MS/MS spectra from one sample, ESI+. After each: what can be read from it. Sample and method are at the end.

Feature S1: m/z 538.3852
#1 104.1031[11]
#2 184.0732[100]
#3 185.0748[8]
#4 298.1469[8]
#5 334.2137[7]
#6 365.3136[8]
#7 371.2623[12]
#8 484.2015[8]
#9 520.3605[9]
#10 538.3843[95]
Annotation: Ion C27H57NO7P+, likely [M+H]+ of C27H56NO7P; structure open. Likely class: Glycerophospholipids. (p = 0.76). Elutes at 9.6 min.
Peaks:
  184.0732 C5H15NO4P+
  334.2137 C16H33NO4P+
  365.3136 C20H46O3P+ (C7H11NO4 lost)
  538.3843 C27H57NO7P+ (precursor)

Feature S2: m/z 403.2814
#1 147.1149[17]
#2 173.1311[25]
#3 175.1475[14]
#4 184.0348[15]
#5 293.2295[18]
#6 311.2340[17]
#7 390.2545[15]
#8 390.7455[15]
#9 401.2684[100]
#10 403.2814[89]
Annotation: Tentative composition C25H39O4+. A better scan would help confirm this. Elutes at 9.8 min.

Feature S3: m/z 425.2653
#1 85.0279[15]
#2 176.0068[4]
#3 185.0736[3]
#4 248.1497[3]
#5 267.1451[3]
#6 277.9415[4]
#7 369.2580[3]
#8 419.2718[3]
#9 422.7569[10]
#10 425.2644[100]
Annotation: Tentative composition C25H38NaO4+. This ion alone may not settle the call. Elutes at 9.8 min.

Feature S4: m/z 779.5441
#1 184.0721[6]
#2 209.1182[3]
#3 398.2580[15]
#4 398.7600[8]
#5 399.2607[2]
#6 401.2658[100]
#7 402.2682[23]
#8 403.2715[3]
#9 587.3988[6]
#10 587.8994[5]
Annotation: Tentatively the lipid MG 20:4 (C23H38O4, [2M+Na]+). This ion alone may not settle the call. (p = 0.70). Elutes at 9.8 min.

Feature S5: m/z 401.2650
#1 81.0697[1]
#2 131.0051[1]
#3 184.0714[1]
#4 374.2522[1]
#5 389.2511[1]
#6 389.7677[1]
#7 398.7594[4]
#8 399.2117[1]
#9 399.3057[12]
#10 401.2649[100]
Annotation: Tentative composition C23H38NaO4+. This ion alone may not settle the call. Elutes at 9.9 min.

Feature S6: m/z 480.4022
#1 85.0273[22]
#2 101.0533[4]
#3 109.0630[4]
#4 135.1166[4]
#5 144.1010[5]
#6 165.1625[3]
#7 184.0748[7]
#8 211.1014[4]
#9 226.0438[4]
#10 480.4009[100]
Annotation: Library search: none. No confident formula. By mass alone: 165.1625 C12H21+, 135.1166 C10H15+, 85.0273 C4H5O2+. Elutes at 9.9 min.

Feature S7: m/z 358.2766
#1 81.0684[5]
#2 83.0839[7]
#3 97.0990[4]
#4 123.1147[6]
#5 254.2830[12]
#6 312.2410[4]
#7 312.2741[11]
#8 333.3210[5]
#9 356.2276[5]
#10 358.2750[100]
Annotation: Tentative composition C20H40NO2S+. Elutes at 10.1 min.

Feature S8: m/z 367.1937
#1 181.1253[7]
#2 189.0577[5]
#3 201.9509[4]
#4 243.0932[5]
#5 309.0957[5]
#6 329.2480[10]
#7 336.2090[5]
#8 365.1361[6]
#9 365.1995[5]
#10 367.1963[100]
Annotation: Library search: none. No confident formula. Elutes at 10.3 min.

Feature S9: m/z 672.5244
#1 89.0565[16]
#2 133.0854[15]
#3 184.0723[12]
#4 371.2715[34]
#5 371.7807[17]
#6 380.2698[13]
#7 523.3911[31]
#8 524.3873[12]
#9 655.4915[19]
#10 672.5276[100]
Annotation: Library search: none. No confident formula. By mass alone: 133.0854 C6H13O3+. Elutes at 10.4 min.

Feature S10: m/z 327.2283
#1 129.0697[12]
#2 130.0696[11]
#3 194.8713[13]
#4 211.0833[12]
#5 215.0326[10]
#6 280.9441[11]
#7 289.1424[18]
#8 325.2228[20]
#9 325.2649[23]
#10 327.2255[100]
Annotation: The ion is C20H32NaO2+. This ion alone may not settle the call. Elutes at 10.4 min.

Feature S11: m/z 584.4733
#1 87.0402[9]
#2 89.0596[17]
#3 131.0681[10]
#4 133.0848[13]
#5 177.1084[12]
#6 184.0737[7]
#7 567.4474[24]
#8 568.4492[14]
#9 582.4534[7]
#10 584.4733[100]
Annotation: Tentative composition C30H66NO9+. Elutes at 10.4 min.

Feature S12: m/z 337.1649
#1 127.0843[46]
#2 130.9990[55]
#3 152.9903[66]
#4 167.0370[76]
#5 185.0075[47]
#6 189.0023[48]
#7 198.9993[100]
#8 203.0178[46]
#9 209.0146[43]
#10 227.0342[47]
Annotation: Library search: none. No confident formula. Elutes at 10.5 min.

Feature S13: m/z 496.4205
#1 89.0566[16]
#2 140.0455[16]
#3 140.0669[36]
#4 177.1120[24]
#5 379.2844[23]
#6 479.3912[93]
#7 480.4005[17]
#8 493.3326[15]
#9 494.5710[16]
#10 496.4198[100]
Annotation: Tentative composition C26H58NO7+. A better scan would help confirm this. Elutes at 10.5 min.

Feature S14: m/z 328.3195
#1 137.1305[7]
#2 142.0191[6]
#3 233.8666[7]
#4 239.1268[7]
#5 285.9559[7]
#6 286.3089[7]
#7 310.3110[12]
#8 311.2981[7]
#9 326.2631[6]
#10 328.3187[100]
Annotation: Tentative composition C20H42NO2+. Elutes at 10.6 min.

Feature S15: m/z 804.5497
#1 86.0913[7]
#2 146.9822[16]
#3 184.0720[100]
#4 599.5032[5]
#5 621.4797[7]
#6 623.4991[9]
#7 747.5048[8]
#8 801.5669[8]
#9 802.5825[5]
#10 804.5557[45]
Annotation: Ion C46H79NO8P+, likely [M+H]+ of C46H78NO8P; structure open. Likely class: Glycerophospholipids. (p = 0.98). Elutes at 10.9 min.
Peaks:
  184.0720 C5H15NO4P+
  621.4797 C34H70O7P+ (C12H9NO lost)
  804.5557 C46H79NO8P+ (precursor)

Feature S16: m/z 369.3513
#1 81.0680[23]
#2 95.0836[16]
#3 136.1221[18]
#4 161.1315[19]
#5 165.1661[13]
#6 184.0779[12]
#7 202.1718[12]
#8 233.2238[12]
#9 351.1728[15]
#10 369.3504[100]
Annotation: Tentative composition C27H45+. Elutes at 11.5 min.

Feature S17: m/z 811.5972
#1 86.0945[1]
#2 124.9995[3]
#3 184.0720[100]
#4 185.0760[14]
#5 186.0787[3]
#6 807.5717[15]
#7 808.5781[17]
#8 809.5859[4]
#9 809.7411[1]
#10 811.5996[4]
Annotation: Tentatively the lipid PC 38:4 (C46H84NO8P, [M+H]+). What was isolated is the M+1 isotope of that ion. (p = 0.66). Elutes at 11.5 min.

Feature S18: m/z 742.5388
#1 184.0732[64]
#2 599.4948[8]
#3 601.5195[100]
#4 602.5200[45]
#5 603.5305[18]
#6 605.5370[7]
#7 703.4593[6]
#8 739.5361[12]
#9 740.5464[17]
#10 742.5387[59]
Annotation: The ion is C41H77NO8P+. Elutes at 11.7 min.

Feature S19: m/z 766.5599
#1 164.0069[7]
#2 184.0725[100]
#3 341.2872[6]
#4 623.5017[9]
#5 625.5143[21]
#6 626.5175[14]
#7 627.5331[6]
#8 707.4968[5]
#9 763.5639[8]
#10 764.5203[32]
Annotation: Tentative composition C40H81NO10P+. (p = 0.55). Elutes at 11.7 min.
Peaks:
  184.0725 C5H15NO4P+
  625.5143 C34H74O7P+ (C6H7NO3 lost)

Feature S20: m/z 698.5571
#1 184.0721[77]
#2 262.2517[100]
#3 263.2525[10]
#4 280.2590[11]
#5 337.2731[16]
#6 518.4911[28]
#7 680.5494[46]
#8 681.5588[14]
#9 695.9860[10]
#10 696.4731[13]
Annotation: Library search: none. No confident formula. Losses from the precursor: C6H12O6 to 518.4911. Elutes at 12.3 min.

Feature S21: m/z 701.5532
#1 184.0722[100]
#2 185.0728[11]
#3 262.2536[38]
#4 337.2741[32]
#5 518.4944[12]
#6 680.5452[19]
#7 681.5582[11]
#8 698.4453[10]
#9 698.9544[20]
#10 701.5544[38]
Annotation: Tentatively the lipid SM 34:2;O2 (C39H77N2O6P, [M+H]+). (p = 0.52). Elutes at 12.3 min.
Peaks:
  184.0722 C5H15NO4P+
  701.5544 C39H78N2O6P+ (precursor)

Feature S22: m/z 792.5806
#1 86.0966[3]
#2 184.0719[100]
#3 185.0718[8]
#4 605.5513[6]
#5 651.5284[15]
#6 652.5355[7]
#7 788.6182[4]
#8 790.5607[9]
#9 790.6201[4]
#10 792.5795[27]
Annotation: Tentative composition C46H81NO7P+. What was isolated is the M+2 isotope of that ion. (p = 0.52). Elutes at 12.3 min.

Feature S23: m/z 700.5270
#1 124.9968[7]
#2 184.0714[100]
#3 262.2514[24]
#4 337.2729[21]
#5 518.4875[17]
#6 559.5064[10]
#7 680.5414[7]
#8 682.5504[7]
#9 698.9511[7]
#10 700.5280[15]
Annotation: Tentative composition C39H75NO7P+. Likely class: Glycerophospholipids. (p = 0.66). Elutes at 12.4 min.
Peaks:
  184.0714 C5H15NO4P+
  262.2514 C18H32N+
  337.2729 C21H37O3+
  518.4875 C34H64NO2+ (C5H11O5P lost)
  559.5064 C37H67O3+ (C2H8NO4P lost)
  700.5280 C39H75NO7P+ (precursor)

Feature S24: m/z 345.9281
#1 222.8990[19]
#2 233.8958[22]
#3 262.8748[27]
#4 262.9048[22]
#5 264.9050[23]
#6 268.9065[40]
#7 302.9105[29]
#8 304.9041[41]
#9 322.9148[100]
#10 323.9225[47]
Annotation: Likely inorganic or metal-containing ion. (p = 0.65). Elutes at 13.9 min.

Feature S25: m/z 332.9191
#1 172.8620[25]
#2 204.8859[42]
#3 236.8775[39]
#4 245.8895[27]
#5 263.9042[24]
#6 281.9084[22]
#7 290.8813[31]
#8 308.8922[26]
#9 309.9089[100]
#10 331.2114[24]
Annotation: Likely inorganic or metal-containing ion. (p = 0.65). Elutes at 13.9 min.

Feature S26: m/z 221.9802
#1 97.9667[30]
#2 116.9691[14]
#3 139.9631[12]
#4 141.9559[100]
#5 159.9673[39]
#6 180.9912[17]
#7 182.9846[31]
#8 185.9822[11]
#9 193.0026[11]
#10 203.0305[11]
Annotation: Likely inorganic or metal-containing ion. (p = 0.65). Elutes at 14.0 min.

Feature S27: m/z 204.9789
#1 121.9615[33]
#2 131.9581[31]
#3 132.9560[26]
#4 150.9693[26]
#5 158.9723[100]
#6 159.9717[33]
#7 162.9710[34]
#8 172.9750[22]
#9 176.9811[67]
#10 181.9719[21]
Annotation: Likely inorganic or metal-containing ion. (p = 0.65). Elutes at 14.0 min.

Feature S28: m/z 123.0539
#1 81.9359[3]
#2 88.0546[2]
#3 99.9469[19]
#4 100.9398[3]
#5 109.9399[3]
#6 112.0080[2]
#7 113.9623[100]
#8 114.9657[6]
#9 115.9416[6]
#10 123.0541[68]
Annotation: Likely inorganic or metal-containing ion. (p = 0.80). Elutes at 14.1 min.

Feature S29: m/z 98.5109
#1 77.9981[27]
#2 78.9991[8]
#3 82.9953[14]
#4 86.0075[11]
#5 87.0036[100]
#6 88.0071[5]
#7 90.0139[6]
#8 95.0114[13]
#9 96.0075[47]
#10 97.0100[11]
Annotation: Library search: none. No confident formula. Elutes at 14.2 min.

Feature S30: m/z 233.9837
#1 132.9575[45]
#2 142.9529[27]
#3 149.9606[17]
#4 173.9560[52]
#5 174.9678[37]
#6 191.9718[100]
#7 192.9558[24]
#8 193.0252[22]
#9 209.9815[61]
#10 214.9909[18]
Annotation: Likely inorganic or metal-containing ion. (p = 0.65). Elutes at 14.8 min.

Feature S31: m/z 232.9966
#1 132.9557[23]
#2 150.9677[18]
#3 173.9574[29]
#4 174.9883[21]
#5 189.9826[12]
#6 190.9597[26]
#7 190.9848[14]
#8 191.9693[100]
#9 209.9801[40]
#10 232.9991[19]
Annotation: Likely inorganic or metal-containing ion. (p = 0.65). Elutes at 14.8 min.

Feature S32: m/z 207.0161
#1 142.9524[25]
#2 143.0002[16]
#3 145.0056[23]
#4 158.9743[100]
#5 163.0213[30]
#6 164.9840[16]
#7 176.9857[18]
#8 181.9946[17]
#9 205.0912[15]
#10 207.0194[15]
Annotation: Likely inorganic or metal-containing ion. (p = 0.65). Elutes at 15.0 min.

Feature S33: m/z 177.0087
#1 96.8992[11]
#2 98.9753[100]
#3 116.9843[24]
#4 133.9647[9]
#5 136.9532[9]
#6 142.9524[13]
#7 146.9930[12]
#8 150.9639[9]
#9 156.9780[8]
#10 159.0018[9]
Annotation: Likely inorganic or metal-containing ion. (p = 0.65). Elutes at 15.0 min.

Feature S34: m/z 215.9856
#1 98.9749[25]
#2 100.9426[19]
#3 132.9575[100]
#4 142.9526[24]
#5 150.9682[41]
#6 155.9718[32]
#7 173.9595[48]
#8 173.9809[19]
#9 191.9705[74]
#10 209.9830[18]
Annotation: Likely inorganic or metal-containing ion. (p = 0.80). Elutes at 15.0 min.

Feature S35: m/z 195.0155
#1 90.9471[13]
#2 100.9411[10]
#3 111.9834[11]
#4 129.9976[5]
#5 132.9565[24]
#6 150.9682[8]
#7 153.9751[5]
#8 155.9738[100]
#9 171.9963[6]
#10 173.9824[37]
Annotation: Likely inorganic or metal-containing ion. (p = 0.80). Elutes at 15.0 min.

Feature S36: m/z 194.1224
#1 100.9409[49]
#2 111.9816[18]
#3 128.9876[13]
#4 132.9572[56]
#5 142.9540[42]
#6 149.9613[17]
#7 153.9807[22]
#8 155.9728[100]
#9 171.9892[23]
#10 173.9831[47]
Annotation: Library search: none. No confident formula. Elutes at 15.0 min.

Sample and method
Species: Mus musculus
Instrument: maXis
Study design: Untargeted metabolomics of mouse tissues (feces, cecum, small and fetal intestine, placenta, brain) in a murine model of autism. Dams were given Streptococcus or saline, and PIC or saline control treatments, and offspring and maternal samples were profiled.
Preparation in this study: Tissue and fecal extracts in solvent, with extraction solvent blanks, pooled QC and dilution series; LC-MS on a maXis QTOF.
Project: CalTech murine model autism study
Keywords: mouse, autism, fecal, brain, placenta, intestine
